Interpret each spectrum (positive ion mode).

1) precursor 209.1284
55.0548 [538] "C4H7+"
59.0497 [156] "C3H7O+"
69.0703 [267] "C5H9+"
70.0655 [249] "C4H8N+"
72.0811 [498] "C4H10N+"
83.0496 [320] "C5H7O+"
84.0810 [562] "C5H10N+"
84.9599 [738]
86.0966 [475] "C5H12N+"
87.0442 [269] "C4H7O2+"
101.0599 [1160] "C5H9O2+"
102.9703 [154]
108.0809 [286] "C7H10N+"
110.0602 [2032] "C6H8NO+"
121.0649 [1033] "C8H9O+"
123.0919 [691] "C7H11N2+"
129.1023 [368] "C6H13N2O+"
137.1075 [2043] "C8H13N2+"
138.1109 [158]
143.9970 [219]
146.0602 [1166] "C9H8NO+"
147.1125 [202]
148.0871 [199]
148.1119 [327] "C10H14N+"
149.1074 [1088] "C9H13N2+"
150.0918 [367] "C9H12NO+"
150.1146 [259] "C9H14N2+•"
164.0708 [378] "C9H10NO2+"
165.1389 [881] "C10H17N2+"
168.0774 [191]
182.0675 [433]
184.9698 [518]
191.0451 [229]
192.0652 [522]
193.0969 [171] "C10H13N2O2+"
209.1287 [9999] "precursor"
-> Tentative composition C11H17N2O2+. Confidence 0.78. Eluted at 36 s.

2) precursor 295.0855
70.0656 [876] "C4H8N+"
72.0811 [722] "C4H10N+"
81.0450 [801] "C4H5N2+"
84.0810 [1176] "C5H10N+"
86.0966 [862]
114.1031 [286]
120.0809 [5009] "C8H10N+"
121.0842 [386]
122.0714 [3222] "C6H8N3+"
123.0792 [9276] "C6H9N3+•"
124.0828 [710]
129.1024 [656]
137.0459 [1778] "C5H5N4O+"
137.0950 [1537] "C7H11N3+•"
148.0607 [487]
251.1016 [668]
260.0948 [702]
276.0750 [438]
278.1063 [419]
295.0857 [9999] "precursor"
-> Tentative composition C12H15N4O3S+. Confidence 0.72. Eluted at 37 s.
Possible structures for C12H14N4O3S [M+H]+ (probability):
- Cc1ncc(Cn2c(C)c(CC(=O)O)sc2=O)c(N)n1 (in silico) 13%
- something else 87%

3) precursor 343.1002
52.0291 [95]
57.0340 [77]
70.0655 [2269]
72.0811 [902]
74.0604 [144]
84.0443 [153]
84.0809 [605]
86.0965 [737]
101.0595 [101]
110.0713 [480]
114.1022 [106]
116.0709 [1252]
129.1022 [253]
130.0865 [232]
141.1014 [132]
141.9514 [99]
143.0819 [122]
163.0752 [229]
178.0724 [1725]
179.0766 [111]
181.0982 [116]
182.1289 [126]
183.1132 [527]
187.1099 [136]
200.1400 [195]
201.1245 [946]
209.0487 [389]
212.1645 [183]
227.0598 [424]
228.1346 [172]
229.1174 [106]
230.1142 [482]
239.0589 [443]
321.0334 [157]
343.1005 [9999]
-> By mass alone: 116.0709 C5H10NO2+, 86.0965 C5H12N+, 84.0809 C5H10N+, 84.0443 C4H6NO+, 74.0604 C3H8NO+, 72.0811 C4H10N+, 70.0655 C4H8N+. Possible markers: 86.0965 (leucine or isoleucine immonium), 84.0809 (lysine or pipecolate immonium), 70.0655 (proline immonium). Eluted at 37 s.

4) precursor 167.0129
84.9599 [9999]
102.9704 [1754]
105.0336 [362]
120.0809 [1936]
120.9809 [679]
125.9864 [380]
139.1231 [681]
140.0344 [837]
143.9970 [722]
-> Reads as calcium adduct ion (CaC5H7N2O2+). Confidence 0.86. Eluted at 38 s.

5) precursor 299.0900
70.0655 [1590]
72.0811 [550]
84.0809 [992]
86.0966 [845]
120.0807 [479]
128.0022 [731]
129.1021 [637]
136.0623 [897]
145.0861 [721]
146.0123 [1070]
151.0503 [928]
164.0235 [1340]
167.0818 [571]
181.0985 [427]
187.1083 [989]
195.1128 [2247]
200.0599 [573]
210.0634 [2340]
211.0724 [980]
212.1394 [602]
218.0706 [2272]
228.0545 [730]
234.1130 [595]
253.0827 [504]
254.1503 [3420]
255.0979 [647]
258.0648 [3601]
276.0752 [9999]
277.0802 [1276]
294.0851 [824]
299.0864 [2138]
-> By mass alone: 86.0966 C5H12N+, 84.0809 C5H10N+, 72.0811 C4H10N+, 70.0655 C4H8N+. Possible markers: 70.0655 (proline immonium). Eluted at 39 s.

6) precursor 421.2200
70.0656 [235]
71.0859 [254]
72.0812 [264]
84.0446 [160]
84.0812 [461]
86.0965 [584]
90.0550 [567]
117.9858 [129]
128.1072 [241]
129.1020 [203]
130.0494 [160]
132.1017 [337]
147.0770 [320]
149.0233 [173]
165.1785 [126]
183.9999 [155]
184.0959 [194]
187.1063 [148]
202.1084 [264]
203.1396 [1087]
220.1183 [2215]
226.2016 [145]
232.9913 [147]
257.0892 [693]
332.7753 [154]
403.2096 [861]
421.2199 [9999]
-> Formula candidates: C18H33N2O9+ (score 0.27, explains 100%). Precursor loses H2O to 403.2096. By mass alone: 130.0494 C5H8NO3+, 90.0550 C3H8NO2+, 86.0965 C5H12N+, 84.0812 C5H10N+, 84.0446 C4H6NO+, 72.0812 C4H10N+, 71.0859 C5H11+, 70.0656 C4H8N+. Possible markers: 86.0965 (leucine or isoleucine immonium), 84.0812 (lysine or pipecolate immonium). Eluted at 39 s.

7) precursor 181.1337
56.9653 [184]
72.0813 [68]
79.0546 [131] "C6H7+"
80.0497 [78]
84.0810 [175] "C5H10N+"
84.9599 [197]
86.0965 [197] "C5H12N+"
105.0336 [187]
111.9686 [453]
116.9663 [186]
121.0648 [173] "C8H9O+"
121.1015 [75]
123.0439 [211]
129.1023 [140] "C6H13N2O+"
129.9791 [128]
135.0806 [221] "C9H11O+"
136.0762 [274] "C8H10NO+"
137.1075 [2149] "C8H13N2+"
138.0632 [212]
138.1108 [192]
139.0867 [67]
139.9635 [65]
139.9818 [461]
140.9511 [204]
156.9985 [70]
157.9741 [150]
164.0710 [125]
165.0546 [76]
176.9810 [180]
181.1338 [9999] "precursor"
-> Tentative composition C10H17N2O+. A better scan would help confirm this. Confidence 0.75. Eluted at 40 s.

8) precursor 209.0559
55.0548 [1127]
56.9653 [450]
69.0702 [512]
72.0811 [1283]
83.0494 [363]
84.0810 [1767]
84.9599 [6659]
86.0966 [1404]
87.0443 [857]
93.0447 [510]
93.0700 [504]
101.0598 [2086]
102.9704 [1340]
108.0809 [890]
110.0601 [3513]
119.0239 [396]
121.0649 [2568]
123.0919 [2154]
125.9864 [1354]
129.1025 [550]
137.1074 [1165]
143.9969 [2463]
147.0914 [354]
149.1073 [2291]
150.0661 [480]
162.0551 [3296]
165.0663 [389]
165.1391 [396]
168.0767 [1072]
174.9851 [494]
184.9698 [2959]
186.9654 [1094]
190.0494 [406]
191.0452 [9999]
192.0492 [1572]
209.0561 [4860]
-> Precursor loses H2O to 191.0452. By mass alone: 93.0447 C5H5N2+, 87.0443 C4H7O2+, 69.0702 C5H9+, 55.0548 C4H7+. Eluted at 41 s.

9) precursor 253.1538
55.0548 [2491] "C4H7+"
56.0500 [335]
59.0498 [310]
70.0655 [1798] "C4H8N+"
72.0812 [1045] "C4H10N+"
83.0494 [1015] "C5H7O+"
84.0444 [304]
84.0809 [2180] "C5H10N+"
84.9598 [393]
86.0965 [2064] "C5H12N+"
87.0443 [413] "C4H7O2+"
101.0599 [4948] "C5H9O2+"
105.0697 [327]
122.0967 [330]
129.1024 [1352] "C6H13N2O+"
130.0861 [311]
135.0914 [1914] "C8H11N2+"
137.0461 [876]
137.0605 [405] "C8H9O2+"
149.1073 [903] "C9H13N2+"
153.1024 [9999] "C8H13N2O+"
154.1066 [382]
158.1180 [327]
166.0857 [378]
167.1180 [1060] "C9H15N2O+"
189.0071 [1218]
193.0978 [1922] "C10H13N2O2+"
193.1699 [321]
194.1290 [1039] "C12H18O2+•"
195.1129 [7690] "C10H15N2O2+"
207.0186 [920]
212.1395 [1367]
230.1149 [309]
253.1541 [9486] "precursor"
-> Likely formula C13H20N2O3 ([M+H]+, ion C13H21N2O3+). Confidence 0.72. Eluted at 42 s.

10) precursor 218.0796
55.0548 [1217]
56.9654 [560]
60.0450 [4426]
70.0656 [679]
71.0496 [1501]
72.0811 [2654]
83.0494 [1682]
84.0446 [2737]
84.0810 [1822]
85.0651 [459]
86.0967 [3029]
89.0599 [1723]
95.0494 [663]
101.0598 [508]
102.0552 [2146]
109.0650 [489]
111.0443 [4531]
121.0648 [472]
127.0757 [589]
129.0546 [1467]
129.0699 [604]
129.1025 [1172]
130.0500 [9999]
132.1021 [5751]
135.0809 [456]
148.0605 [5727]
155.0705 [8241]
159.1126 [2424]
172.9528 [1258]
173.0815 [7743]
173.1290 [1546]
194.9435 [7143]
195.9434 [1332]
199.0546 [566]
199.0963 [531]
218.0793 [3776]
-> By mass alone: 130.0500 C5H8NO3+, 129.0699 C10H9+, 102.0552 C4H8NO2+, 89.0599 C4H9O2+, 84.0810 C5H10N+, 84.0446 C4H6NO+, 72.0811 C4H10N+, 70.0656 C4H8N+, 60.0450 C2H6NO+, 55.0548 C4H7+. Possible markers: 89.0599 (polyethylene glycol unit), 84.0810 (lysine or pipecolate immonium), 84.0446 (glutamate or glutamine fragment). Eluted at 44 s.

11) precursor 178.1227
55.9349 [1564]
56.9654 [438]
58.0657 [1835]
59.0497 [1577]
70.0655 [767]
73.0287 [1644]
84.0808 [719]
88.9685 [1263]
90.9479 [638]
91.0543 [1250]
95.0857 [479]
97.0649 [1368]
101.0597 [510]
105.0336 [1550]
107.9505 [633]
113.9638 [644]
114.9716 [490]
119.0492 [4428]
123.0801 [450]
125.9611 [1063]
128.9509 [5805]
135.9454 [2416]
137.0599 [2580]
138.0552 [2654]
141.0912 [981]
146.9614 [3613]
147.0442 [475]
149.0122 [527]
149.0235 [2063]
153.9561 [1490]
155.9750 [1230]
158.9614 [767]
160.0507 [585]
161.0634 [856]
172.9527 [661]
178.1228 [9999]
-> Ion formula C11H16NO+; adduct and structure open. A better scan would help confirm this. Some main peaks are unassigned, so the spectrum may be mixed. Eluted at 45 s.

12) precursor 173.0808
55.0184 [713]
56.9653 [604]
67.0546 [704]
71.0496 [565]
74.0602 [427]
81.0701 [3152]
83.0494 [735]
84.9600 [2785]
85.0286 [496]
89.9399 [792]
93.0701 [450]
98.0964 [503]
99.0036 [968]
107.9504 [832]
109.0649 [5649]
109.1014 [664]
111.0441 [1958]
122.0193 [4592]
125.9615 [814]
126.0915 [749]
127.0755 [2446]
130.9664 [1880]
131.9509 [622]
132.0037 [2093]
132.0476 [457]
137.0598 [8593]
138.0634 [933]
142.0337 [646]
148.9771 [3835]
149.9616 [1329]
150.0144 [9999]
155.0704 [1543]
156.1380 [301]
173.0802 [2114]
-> Ion formula C8H13O4+; adduct and structure open. A better scan would help confirm this. Eluted at 46 s.

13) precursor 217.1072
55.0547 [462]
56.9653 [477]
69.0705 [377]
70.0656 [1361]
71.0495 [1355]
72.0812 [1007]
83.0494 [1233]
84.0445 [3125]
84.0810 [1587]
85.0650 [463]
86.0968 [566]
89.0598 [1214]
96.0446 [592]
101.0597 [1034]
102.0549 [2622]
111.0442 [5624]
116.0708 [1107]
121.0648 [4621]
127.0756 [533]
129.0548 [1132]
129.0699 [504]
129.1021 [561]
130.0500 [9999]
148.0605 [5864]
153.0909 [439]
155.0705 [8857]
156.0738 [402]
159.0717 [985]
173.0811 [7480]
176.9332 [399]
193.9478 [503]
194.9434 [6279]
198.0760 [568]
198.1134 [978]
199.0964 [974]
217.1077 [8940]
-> Tentative composition C9H14N4NaO+. A better scan would help confirm this. Eluted at 46 s.

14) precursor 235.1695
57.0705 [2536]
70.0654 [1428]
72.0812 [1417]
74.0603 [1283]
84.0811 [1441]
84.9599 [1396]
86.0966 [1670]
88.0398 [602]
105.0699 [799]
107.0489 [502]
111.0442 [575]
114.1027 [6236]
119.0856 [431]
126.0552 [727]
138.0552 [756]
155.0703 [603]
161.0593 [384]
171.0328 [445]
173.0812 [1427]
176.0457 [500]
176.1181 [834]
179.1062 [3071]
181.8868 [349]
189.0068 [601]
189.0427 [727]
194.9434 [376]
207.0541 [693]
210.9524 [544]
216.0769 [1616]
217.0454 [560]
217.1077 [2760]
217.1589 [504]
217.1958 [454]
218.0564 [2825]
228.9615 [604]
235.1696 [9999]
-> Precursor loses C4H8 to 179.1062. By mass alone: 119.0856 C9H11+, 105.0699 C8H9+, 86.0966 C5H12N+, 84.0811 C5H10N+, 72.0812 C4H10N+, 70.0654 C4H8N+, 57.0705 C4H9+. Possible markers: 86.0966 (leucine or isoleucine immonium), 84.0811 (lysine or pipecolate immonium), 70.0654 (proline immonium). Eluted at 46 s.

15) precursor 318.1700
57.0705 [326]
70.0655 [649] "C4H8N+"
72.0812 [966] "C4H10N+"
75.0556 [666]
84.0447 [802] "C4H6NO+"
84.0810 [1605] "C5H10N+"
86.0966 [9999] "C5H12N+"
96.0443 [537] "C5H6NO+"
102.0551 [2319] "C4H8NO2+"
110.0717 [684]
122.0963 [712] "C8H12N+"
124.0394 [2168] "C6H6NO2+"
129.1023 [915]
132.1019 [4533] "C6H14NO2+"
141.0660 [7709]
142.0699 [536]
143.1173 [554]
158.0926 [1722]
159.0767 [6689]
169.0605 [861]
180.0875 [1731]
186.0876 [2773]
187.0719 [5039]
197.1294 [839]
226.9881 [389]
229.1192 [477]
254.1504 [528]
307.8651 [418]
-> Tentative composition C18H24NO4+. A better scan would help confirm this. Confidence 0.74. Eluted at 46 s.

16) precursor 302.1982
57.0707 [538] "C4H9+"
62.0605 [515] "C2H8NO+"
70.0655 [1542] "C4H8N+"
72.0812 [5380] "C4H10N+"
84.0446 [437] "C4H6NO+"
84.0809 [2184] "C5H10N+"
86.0966 [9999] "C5H12N+"
87.0554 [724]
93.0703 [424] "C7H9+"
102.0553 [409] "C4H8NO2+"
102.0914 [9647] "C5H12NO+"
116.0706 [1727] "C5H10NO2+"
123.1169 [2876] "C9H15+"
127.0506 [838]
129.1024 [1609]
130.0859 [627] "C6H12NO2+"
139.0398 [417] "C7H7O3+"
139.0502 [870]
143.1186 [590]
151.0396 [502] "C8H7O3+"
153.0785 [716]
159.9458 [403]
165.0551 [617] "C9H9O3+"
168.0664 [445]
172.0732 [599]
175.1193 [557]
185.1650 [6025]
186.1685 [526]
187.1089 [398]
189.1236 [462]
203.1392 [738]
213.1592 [1648]
223.1078 [697]
240.1343 [668]
269.1134 [812]
302.1966 [6703] "precursor"
-> Tentative composition C15H28NO5+. A better scan would help confirm this. Confidence 0.71. Eluted at 47 s.
Possible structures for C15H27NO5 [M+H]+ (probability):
- CC1(C)CC(OC(=O)CCC(=O)O)CC(C)(C)N1CCO 40%
- CC1(C)CC(O)CC(C)(C)N1CCOC(=O)CCC(=O)O 3%
- something else 57%

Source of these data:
Sample origin: Rattus norvegicus
Mass spectrometer: Q Exactive
Material: feces
Study: ONR RatStudy
Tags: Sleep Deprivation
MassIVE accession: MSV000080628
